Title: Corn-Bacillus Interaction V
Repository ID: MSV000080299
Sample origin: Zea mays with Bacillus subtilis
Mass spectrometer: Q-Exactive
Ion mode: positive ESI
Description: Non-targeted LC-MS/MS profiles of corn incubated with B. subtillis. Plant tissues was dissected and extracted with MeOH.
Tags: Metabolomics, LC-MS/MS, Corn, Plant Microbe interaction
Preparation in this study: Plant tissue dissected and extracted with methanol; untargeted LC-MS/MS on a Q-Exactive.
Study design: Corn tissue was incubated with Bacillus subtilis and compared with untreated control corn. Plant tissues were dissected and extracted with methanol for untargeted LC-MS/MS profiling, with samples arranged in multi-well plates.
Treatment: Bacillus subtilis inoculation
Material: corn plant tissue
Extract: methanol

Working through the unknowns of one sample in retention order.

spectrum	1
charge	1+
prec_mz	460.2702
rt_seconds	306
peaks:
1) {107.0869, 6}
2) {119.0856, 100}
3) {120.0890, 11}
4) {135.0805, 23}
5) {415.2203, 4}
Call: C26H38NO6+; most likely C26H34O6 as [M+NH4]+. No structure assigned. This scan alone may not settle the call. Estimated probability 0.76.
Peak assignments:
m/z 119.0856 C9H11+
m/z 135.0805 C9H11O+

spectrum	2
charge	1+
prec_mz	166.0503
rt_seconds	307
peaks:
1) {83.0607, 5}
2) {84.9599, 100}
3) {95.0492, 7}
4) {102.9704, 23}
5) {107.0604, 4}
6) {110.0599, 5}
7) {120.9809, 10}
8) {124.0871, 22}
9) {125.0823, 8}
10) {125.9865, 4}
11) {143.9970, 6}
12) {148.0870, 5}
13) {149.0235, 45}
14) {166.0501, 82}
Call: Ion formula probably C8H8NO3+. This scan alone may not settle the call. Some main peaks are unassigned, so the spectrum may be mixed.

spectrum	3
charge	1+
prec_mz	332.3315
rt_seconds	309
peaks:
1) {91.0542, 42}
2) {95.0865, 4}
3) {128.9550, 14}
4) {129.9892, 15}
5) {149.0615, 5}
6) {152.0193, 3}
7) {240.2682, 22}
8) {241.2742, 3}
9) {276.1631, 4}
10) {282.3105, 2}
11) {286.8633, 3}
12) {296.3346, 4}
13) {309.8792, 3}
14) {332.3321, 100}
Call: Likely Benzyl-dimethyl-tetradecylammonium, CCCCCCCCCCCCCC[N+](C)(C)Cc1ccccc1 or a close isomer (C23H42N, [M]+). Class: Benzene and substituted derivatives. This scan alone may not settle the call. Estimated probability 0.82.
Peak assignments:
m/z 91.0542 C7H7+
m/z 95.0865 C7H11+
m/z 240.2682 C16H34N+ loss of C7H8
m/z 332.3321 precursor
Ranked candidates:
Benzyl-dimethyl-tetradecylammonium, CCCCCCCCCCCCCC[N+](C)(C)Cc1ccccc1 as [M]+: 0.35
Piptamine(antibiotic), CCCCCCCCCCCCCCCN(C)Cc1ccccc1 as [M+H]+: 0.04
N-benzylhexadecan-1-amine, CCCCCCCCCCCCCCCCNCc1ccccc1 as [M+H]+: 0.03
something else: 0.58

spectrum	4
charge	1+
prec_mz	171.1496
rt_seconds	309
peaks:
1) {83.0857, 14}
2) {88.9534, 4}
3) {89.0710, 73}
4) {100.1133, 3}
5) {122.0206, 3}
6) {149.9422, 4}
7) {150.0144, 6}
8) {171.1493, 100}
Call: C9H19N2O+; most likely C9H18N2O as [M+H]+. No structure assigned. This scan alone may not settle the call. Estimated probability 0.87.
Peak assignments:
m/z 83.0857 C6H11+ loss of C3H8N2O
m/z 89.0710 C3H9N2O+ loss of C6H10
m/z 171.1493 precursor
Ranked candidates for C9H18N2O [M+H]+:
1-Cyclohexyl-3-ethylurea, CCNC(=O)NC1CCCCC1: 0.11
something else: 0.89

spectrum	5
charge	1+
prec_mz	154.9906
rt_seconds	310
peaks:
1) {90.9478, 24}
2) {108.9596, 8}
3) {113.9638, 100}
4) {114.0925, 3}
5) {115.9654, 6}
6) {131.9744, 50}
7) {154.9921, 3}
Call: Reads as inorganic or metal-containing ion. Estimated probability 0.80.

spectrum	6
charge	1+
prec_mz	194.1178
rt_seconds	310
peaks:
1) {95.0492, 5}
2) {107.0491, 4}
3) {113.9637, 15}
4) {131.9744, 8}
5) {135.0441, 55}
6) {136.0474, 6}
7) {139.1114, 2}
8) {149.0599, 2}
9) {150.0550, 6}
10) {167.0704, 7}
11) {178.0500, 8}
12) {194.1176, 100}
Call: C11H16NO2+; most likely C11H15NO2 as [M+H]+. No structure assigned. Estimated probability 0.72.
Peak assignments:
m/z 95.0492 C6H7O+ loss of C5H9NO
m/z 107.0491 C7H7O+ loss of C4H9NO
m/z 135.0441 C8H7O2+ loss of C3H9N
m/z 150.0550 C8H8NO2+ loss of C3H8
m/z 194.1176 precursor

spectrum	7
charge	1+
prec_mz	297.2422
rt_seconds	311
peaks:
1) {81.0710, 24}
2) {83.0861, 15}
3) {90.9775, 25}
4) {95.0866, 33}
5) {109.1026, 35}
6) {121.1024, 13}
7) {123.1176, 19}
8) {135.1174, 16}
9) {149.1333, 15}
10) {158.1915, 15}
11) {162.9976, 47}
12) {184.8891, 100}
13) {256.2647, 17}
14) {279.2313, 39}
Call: The ion is C18H33O3+. This scan alone may not settle the call. Some main peaks are unassigned, so the spectrum may be mixed.

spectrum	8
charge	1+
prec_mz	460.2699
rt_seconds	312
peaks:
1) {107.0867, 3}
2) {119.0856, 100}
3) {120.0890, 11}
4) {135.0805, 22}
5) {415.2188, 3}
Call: C26H38NO6+; most likely C26H34O6 as [M+NH4]+. No structure assigned. This scan alone may not settle the call. Estimated probability 0.76.
Peak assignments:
m/z 119.0856 C9H11+
m/z 135.0805 C9H11O+

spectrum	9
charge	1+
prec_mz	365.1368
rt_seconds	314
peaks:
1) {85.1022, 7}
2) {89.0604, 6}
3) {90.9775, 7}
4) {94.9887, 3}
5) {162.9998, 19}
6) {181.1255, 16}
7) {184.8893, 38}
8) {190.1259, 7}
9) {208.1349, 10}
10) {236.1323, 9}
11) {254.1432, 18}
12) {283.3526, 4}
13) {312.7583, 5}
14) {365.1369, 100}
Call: Ion formula probably C20H22NaO5+. This ion alone may not settle the call.

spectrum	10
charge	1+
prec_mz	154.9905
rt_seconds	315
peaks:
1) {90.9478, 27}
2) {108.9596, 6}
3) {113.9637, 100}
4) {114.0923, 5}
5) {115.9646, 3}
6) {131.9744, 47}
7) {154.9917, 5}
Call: Reads as inorganic or metal-containing ion. Estimated probability 0.80.

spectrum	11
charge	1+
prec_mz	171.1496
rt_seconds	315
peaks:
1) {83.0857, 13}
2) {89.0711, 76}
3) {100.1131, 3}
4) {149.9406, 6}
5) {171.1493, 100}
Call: C9H19N2O+; most likely C9H18N2O as [M+H]+. No structure assigned. Estimated probability 0.89.
Peak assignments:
m/z 83.0857 C6H11+ loss of C3H8N2O
m/z 89.0711 C3H9N2O+ loss of C6H10
m/z 100.1131 C6H14N+ loss of C3H5NO
m/z 171.1493 precursor
Ranked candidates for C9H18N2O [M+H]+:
1-Cyclohexyl-3-ethylurea, CCNC(=O)NC1CCCCC1: 0.12
something else: 0.88

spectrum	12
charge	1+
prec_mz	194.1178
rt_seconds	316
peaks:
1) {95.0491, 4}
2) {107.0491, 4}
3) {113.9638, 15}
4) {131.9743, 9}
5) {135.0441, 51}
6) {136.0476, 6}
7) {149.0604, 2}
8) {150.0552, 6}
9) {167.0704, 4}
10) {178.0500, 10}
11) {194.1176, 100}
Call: C11H16NO2+; most likely C11H15NO2 as [M+H]+. No structure assigned. Estimated probability 0.73.
Peak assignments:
m/z 95.0491 C6H7O+ loss of C5H9NO
m/z 107.0491 C7H7O+ loss of C4H9NO
m/z 135.0441 C8H7O2+ loss of C3H9N
m/z 150.0552 C8H8NO2+ loss of C3H8
m/z 194.1176 precursor

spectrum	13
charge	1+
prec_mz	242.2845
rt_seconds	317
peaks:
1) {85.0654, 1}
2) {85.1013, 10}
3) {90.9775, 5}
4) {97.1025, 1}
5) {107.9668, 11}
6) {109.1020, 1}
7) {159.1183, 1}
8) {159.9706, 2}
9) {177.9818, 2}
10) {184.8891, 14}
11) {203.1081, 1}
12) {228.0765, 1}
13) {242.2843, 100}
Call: Ion formula probably C16H36N+.

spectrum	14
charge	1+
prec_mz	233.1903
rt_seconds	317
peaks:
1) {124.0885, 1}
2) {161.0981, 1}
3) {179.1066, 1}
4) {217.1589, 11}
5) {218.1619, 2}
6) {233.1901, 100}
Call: C16H25O+; most likely C16H24O as [M+H]+. No structure assigned. Estimated probability 0.81.
Peak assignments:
m/z 217.1589 C15H21O+ loss of CH4
m/z 233.1901 precursor
Ranked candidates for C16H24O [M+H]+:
1-(3,5-ditert-butylphenyl)ethanone, CC(=O)c1cc(C(C)(C)C)cc(C(C)(C)C)c1: 0.11
p-Octylacetophenone, CCCCCCCCc1ccc(C(C)=O)cc1: 0.04
something else: 0.85

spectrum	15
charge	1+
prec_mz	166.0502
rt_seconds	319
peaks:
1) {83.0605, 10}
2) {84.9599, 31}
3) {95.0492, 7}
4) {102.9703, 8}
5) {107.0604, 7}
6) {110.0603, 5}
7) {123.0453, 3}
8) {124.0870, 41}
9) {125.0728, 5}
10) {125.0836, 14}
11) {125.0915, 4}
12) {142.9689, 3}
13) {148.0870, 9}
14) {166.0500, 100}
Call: The ion is C8H8NO3+. This scan alone may not settle the call.

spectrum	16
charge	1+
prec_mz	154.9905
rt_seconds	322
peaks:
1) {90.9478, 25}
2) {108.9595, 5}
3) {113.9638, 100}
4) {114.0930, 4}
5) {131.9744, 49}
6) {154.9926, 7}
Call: Reads as inorganic or metal-containing ion. Estimated probability 0.80.

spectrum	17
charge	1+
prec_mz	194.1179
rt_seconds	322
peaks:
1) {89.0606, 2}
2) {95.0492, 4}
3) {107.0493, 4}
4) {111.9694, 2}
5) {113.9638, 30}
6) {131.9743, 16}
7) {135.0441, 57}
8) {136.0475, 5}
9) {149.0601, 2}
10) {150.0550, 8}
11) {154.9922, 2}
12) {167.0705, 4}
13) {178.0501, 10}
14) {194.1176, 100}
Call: C11H16NO2+; most likely C11H15NO2 as [M+H]+. No structure assigned. Estimated probability 0.73.
Peak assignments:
m/z 95.0492 C6H7O+ loss of C5H9NO
m/z 107.0493 C7H7O+ loss of C4H9NO
m/z 135.0441 C8H7O2+ loss of C3H9N
m/z 149.0601 C9H9O2+ loss of C2H7N
m/z 150.0550 C8H8NO2+ loss of C3H8
m/z 194.1176 precursor

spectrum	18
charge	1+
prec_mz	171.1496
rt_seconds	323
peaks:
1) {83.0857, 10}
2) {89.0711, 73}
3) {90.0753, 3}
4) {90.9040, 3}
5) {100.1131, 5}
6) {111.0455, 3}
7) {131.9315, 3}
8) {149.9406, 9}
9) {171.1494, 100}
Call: C9H19N2O+; most likely C9H18N2O as [M+H]+. No structure assigned. This scan alone may not settle the call. Estimated probability 0.87.
Peak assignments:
m/z 83.0857 C6H11+ loss of C3H8N2O
m/z 89.0711 C3H9N2O+ loss of C6H10
m/z 100.1131 C6H14N+ loss of C3H5NO
m/z 171.1494 precursor
Ranked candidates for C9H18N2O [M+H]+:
1-Cyclohexyl-3-ethylurea, CCNC(=O)NC1CCCCC1: 0.11
something else: 0.89

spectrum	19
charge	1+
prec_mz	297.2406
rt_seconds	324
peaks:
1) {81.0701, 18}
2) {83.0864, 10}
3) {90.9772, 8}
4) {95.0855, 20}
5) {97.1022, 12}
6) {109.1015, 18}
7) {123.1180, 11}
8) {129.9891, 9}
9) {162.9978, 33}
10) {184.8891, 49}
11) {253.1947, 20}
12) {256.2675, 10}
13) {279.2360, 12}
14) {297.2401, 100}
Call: Small ions: 95.0855 C7H11+, 81.0701 C6H9+. No formula scored well. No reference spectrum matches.

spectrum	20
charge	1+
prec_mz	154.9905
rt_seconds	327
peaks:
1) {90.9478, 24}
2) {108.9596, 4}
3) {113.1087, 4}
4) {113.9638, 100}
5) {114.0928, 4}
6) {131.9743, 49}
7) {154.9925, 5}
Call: Reads as inorganic or metal-containing ion. Estimated probability 0.80.

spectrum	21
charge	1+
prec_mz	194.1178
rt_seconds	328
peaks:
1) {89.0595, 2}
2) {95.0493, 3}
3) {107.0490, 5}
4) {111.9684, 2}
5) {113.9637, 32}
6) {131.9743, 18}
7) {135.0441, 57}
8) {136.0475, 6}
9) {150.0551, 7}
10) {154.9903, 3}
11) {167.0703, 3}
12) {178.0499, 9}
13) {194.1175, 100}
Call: C11H16NO2+; most likely C11H15NO2 as [M+H]+. No structure assigned.

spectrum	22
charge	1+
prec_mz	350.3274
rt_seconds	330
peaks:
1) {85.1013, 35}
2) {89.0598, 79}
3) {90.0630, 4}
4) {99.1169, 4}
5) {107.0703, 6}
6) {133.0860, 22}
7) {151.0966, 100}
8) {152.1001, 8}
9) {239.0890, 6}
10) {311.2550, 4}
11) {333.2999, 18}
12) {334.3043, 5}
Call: Tentatively 2-[2-(2-tridecoxyethoxy)ethoxy]ethanol, CCCCCCCCCCCCCOCCOCCOCCO or a related isomer (C19H40O4, [M+NH4]+). Class: Organooxygen compounds. Estimated probability 0.56.
Peak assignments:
m/z 85.1013 C6H13+
m/z 99.1169 C7H15+
m/z 107.0703 C4H11O3+
m/z 151.0966 C6H15O4+
m/z 333.2999 C19H41O4+ loss of NH3
Ranked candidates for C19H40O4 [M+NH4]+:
2-[2-(2-tridecoxyethoxy)ethoxy]ethanol, CCCCCCCCCCCCCOCCOCCOCCO: 0.56
2-[2-[2-(11-methyldodecoxy)ethoxy]ethoxy]ethanol, CC(C)CCCCCCCCCCOCCOCCOCCO: 0.07
something else: 0.37

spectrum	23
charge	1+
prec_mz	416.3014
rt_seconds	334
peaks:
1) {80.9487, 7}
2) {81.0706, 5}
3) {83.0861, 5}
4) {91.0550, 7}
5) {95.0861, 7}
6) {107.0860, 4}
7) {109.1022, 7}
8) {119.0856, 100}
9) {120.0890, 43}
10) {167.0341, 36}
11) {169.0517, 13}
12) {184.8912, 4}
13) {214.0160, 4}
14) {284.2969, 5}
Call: C22H42NO6+; most likely C22H38O6 as [M+NH4]+. No structure assigned. This scan alone may not settle the call. Estimated probability 0.88.
Peak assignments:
m/z 81.0706 C6H9+
m/z 83.0861 C6H11+
m/z 91.0550 C7H7+
m/z 95.0861 C7H11+
m/z 107.0860 C8H11+
m/z 109.1022 C8H13+
m/z 119.0856 C9H11+
m/z 167.0341 C8H7O4+

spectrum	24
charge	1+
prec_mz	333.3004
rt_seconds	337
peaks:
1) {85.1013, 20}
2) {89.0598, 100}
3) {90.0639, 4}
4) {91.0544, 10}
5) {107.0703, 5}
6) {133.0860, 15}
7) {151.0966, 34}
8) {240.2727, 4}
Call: Tentatively 2-[2-(2-tridecoxyethoxy)ethoxy]ethanol, CCCCCCCCCCCCCOCCOCCOCCO or a related isomer (C19H40O4, [M+H]+). Class: Organooxygen compounds. Estimated probability 0.63.
Peak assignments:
m/z 85.1013 C6H13+
m/z 91.0544 C7H7+
m/z 107.0703 C4H11O3+
m/z 151.0966 C6H15O4+
Ranked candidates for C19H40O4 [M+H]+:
2-[2-(2-tridecoxyethoxy)ethoxy]ethanol, CCCCCCCCCCCCCOCCOCCOCCO: 0.63
2-[2-[2-(11-methyldodecoxy)ethoxy]ethoxy]ethanol, CC(C)CCCCCCCCCCOCCOCCOCCO: 0.04
something else: 0.33

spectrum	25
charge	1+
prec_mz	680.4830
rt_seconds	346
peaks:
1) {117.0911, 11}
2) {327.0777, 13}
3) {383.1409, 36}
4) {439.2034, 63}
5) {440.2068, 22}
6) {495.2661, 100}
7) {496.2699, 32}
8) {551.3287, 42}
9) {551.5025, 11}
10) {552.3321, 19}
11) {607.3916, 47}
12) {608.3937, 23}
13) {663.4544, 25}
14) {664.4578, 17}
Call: Likely Tris(2,4-di-tert-butylphenyl)phosphate, CC(C)(C)c1ccc(OP(=O)(Oc2ccc(C(C)(C)C)cc2C(C)(C)C)Oc2ccc(C(C)(C)C)cc2C(C)(C)C)c(C(C)(C)C)c1 (C42H63O4P, [M+NH4]+). Class: Organic phosphoric acids and derivatives. Estimated probability 0.83.
Peak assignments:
m/z 327.0777 C18H16O4P+
m/z 383.1409 C22H24O4P+
m/z 439.2034 C26H32O4P+
m/z 495.2661 C30H40O4P+
m/z 551.3287 C34H48O4P+
m/z 607.3916 C38H56O4P+ loss of C4H11N
m/z 663.4544 C42H64O4P+ loss of NH3
Ranked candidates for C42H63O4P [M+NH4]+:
Tris(2,4-di-tert-butylphenyl)phosphate, CC(C)(C)c1ccc(OP(=O)(Oc2ccc(C(C)(C)C)cc2C(C)(C)C)Oc2ccc(C(C)(C)C)cc2C(C)(C)C)c(C(C)(C)C)c1: 0.83
something else: 0.17

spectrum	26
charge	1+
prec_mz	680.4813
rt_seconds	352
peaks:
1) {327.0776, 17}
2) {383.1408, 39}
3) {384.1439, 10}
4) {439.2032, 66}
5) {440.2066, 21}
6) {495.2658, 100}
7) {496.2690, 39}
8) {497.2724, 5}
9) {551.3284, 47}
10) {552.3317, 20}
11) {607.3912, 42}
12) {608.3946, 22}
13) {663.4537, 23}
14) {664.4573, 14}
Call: Likely Tris(2,4-di-tert-butylphenyl)phosphate, CC(C)(C)c1ccc(OP(=O)(Oc2ccc(C(C)(C)C)cc2C(C)(C)C)Oc2ccc(C(C)(C)C)cc2C(C)(C)C)c(C(C)(C)C)c1 (C42H63O4P, [M+NH4]+). Class: Organic phosphoric acids and derivatives. Estimated probability 0.86.
Peak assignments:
m/z 327.0776 C18H16O4P+
m/z 383.1408 C22H24O4P+
m/z 439.2032 C26H32O4P+
m/z 495.2658 C30H40O4P+
m/z 551.3284 C34H48O4P+
m/z 607.3912 C38H56O4P+ loss of C4H11N
m/z 663.4537 C42H64O4P+ loss of NH3
Ranked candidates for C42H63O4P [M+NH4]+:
Tris(2,4-di-tert-butylphenyl)phosphate, CC(C)(C)c1ccc(OP(=O)(Oc2ccc(C(C)(C)C)cc2C(C)(C)C)Oc2ccc(C(C)(C)C)cc2C(C)(C)C)c(C(C)(C)C)c1: 0.86
something else: 0.14

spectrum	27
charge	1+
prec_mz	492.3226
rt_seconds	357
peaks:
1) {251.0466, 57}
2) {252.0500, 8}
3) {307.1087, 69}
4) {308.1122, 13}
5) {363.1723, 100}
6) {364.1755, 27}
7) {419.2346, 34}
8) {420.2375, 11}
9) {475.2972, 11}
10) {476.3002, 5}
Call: Tentatively bis(2,4-ditert-butylphenyl) hydrogen phosphate, CC(C)(C)c1ccc(OP(=O)(O)Oc2ccc(C(C)(C)C)cc2C(C)(C)C)c(C(C)(C)C)c1 (C28H43O4P, [M+NH4]+). Class: Organic phosphoric acids and derivatives. Estimated probability 0.64.
Peak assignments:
m/z 251.0466 C12H12O4P+
m/z 307.1087 C16H20O4P+
m/z 363.1723 C20H28O4P+
m/z 419.2346 C24H36O4P+ loss of C4H11N
m/z 475.2972 C28H44O4P+ loss of NH3
Ranked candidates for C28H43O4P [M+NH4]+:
bis(2,4-ditert-butylphenyl) hydrogen phosphate, CC(C)(C)c1ccc(OP(=O)(O)Oc2ccc(C(C)(C)C)cc2C(C)(C)C)c(C(C)(C)C)c1: 0.64
bis(2,6-ditert-butylphenyl) hydrogen phosphate, CC(C)(C)c1cccc(C(C)(C)C)c1OP(=O)(O)Oc1c(C(C)(C)C)cccc1C(C)(C)C: 0.04
bis(3,5-ditert-butylphenyl) hydrogen phosphate, CC(C)(C)c1cc(OP(=O)(O)Oc2cc(C(C)(C)C)cc(C(C)(C)C)c2)cc(C(C)(C)C)c1: 0.03
something else: 0.29

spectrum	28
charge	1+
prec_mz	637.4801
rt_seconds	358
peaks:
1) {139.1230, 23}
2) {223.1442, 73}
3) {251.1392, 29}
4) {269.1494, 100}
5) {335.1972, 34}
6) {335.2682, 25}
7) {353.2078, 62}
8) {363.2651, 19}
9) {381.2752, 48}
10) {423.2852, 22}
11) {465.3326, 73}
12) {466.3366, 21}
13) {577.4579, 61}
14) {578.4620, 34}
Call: Precursor loses C2H4O2 to 577.4579. Small ions: 139.1230 C8H15N2+. No formula scored well. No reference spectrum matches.

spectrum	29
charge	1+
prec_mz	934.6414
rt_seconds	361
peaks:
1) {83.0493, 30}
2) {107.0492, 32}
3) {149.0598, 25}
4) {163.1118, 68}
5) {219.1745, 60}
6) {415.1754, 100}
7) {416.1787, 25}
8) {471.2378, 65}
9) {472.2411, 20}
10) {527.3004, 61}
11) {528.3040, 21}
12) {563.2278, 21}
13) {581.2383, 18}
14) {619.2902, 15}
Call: Likely CC(C)(C)c1cc(CCC(=O)OCC(CO)(COC(=O)CCc2cc(C(C)(C)C)c(O)c(C(C)(C)C)c2)COC(=O)CCc2cc(C(C)(C)C)c(O)c(C(C)(C)C)c2)cc(C(C)(C)C)c1O (C56H84O10, [M+NH4]+). Estimated probability 0.75.
Peak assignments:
m/z 83.0493 C5H7O+
m/z 107.0492 C7H7O+ hydroxybenzyl
m/z 149.0598 C9H9O2+
m/z 163.1118 C11H15O+
m/z 219.1745 C15H23O+ from *Cc1cc(C(C)(C)C)c(O)c(C(C)(C)C)c1
m/z 415.1754 C23H27O7+
m/z 471.2378 C27H35O7+
m/z 527.3004 C31H43O7+
m/z 581.2383 C32H37O10+
Ranked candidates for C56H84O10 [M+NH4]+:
CC(C)(C)c1cc(CCC(=O)OCC(CO)(COC(=O)CCc2cc(C(C)(C)C)c(O)c(C(C)(C)C)c2)COC(=O)CCc2cc(C(C)(C)C)c(O)c(C(C)(C)C)c2)cc(C(C)(C)C)c1O: 0.75
something else: 0.25
